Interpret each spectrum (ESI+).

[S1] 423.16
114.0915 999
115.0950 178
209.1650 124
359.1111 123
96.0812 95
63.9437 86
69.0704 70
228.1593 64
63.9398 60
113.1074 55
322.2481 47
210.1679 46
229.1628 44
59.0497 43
Fragments with one fitting formula: 114.0915 C6H12NO+, 113.1074 C6H13N2+, 96.0812 C6H10N+, 69.0704 C5H9+. Formula: undetermined. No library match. RT = 2.5 min

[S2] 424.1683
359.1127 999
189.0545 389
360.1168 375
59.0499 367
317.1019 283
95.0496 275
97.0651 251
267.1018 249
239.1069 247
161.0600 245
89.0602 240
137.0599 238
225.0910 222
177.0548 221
Fragments with one fitting formula: 137.0599 C8H9O2+, 97.0651 C6H9O+, 95.0496 C6H7O+, 89.0602 C4H9O2+. Often a marker: 89.0602 (polyethylene glycol unit); isomers are possible. Formula: undetermined. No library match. RT = 2.5 min

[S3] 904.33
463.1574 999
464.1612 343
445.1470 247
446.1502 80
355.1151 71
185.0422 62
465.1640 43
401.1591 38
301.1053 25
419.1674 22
Best ion formula, uncertain: C42H56NaO20+. The selected precursor is its M+1 isotope peak. Confidence 0.78. RT = 2.5 min

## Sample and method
Organism or sample type: Euphorbiaceae
Mass spectrometer: Q-Exactive Plus
Preparation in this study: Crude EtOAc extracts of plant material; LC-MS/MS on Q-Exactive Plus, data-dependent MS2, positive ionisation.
Setting: New Caledonia
Method: Q-Exactive Plus, ddMS2, positive mode
Extract: ethyl acetate
Material: plant crude extract
Dataset: New Caledonian Euphorbiaceae part2
Repository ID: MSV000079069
